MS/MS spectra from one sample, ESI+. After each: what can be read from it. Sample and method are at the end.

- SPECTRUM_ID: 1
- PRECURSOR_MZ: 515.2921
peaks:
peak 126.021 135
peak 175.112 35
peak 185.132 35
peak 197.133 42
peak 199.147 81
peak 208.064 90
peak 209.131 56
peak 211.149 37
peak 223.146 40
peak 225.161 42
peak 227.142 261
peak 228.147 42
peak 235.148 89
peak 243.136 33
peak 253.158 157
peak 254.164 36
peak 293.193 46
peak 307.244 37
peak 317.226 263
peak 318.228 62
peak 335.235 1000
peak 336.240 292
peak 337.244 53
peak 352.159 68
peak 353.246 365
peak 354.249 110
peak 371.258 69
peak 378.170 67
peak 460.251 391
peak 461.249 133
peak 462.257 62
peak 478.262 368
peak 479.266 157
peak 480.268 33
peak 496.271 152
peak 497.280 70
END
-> Tentative composition C27H45O7S+. The selected precursor is its M+2 isotope peak. RT 241 s.

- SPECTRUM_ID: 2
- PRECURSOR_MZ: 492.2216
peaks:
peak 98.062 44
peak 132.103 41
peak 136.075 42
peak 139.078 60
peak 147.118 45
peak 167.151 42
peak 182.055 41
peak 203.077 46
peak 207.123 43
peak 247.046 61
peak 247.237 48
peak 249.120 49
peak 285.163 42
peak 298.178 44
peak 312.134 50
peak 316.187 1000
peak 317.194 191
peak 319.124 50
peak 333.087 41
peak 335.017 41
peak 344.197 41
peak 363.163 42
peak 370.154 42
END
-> Likely formula C23H35NO9 ([M+Na]+, ion C23H35NNaO9+). This ion alone may not settle the call. RT 246 s.
Peaks: 136.075 C8H10NO+ | 207.123 C9H19O5+ | 285.163 C22H21+ | 316.187 C17H27NNaO3+ | 317.194 C16H29O6+

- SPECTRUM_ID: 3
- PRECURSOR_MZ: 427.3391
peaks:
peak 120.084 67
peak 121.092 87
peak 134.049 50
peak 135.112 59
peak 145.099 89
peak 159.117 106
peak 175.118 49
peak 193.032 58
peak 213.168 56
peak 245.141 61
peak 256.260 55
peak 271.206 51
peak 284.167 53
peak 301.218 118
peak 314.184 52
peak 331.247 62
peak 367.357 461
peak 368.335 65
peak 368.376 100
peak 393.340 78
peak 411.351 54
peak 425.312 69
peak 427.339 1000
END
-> Small ions: 159.117 C12H15+, 135.112 C5H15N2O2+. No confident formula. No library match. RT 454 s.

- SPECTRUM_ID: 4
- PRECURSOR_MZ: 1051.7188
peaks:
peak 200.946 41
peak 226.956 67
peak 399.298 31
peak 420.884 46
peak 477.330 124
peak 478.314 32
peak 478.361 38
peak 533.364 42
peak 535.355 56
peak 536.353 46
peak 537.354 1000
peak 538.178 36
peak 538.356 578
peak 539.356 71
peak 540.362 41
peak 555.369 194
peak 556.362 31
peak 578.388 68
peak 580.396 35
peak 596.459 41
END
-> Tentative composition C64H100NaO10+. Some main peaks are unassigned, so the spectrum may be mixed. RT 478 s.

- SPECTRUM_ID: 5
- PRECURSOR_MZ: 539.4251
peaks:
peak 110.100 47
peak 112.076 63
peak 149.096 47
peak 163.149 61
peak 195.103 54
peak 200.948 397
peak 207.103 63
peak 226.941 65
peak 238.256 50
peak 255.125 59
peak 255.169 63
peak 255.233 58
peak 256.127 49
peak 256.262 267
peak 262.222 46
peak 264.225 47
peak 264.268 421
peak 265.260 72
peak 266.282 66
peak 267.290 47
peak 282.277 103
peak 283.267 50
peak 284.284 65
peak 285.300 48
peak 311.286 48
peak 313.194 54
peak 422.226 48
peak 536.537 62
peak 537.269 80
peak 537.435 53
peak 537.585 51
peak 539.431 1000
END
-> Small ions: 149.096 C10H13O+, 112.076 C6H10NO+. No confident formula. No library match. RT 534 s.

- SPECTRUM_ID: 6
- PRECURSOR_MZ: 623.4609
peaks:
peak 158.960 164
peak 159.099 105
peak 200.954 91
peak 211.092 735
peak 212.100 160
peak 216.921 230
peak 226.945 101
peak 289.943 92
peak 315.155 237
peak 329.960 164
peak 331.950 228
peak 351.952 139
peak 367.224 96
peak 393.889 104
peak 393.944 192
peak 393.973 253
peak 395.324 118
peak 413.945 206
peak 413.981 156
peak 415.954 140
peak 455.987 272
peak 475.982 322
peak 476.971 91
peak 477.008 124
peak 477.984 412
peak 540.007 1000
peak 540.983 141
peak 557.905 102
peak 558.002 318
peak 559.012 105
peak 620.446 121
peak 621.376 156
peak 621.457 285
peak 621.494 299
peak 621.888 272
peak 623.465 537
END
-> Tentative composition C38H64NaO5+. This ion alone may not settle the call. RT 558 s.

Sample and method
Source given for the study: animalia
Acquired on: maXis
Preparation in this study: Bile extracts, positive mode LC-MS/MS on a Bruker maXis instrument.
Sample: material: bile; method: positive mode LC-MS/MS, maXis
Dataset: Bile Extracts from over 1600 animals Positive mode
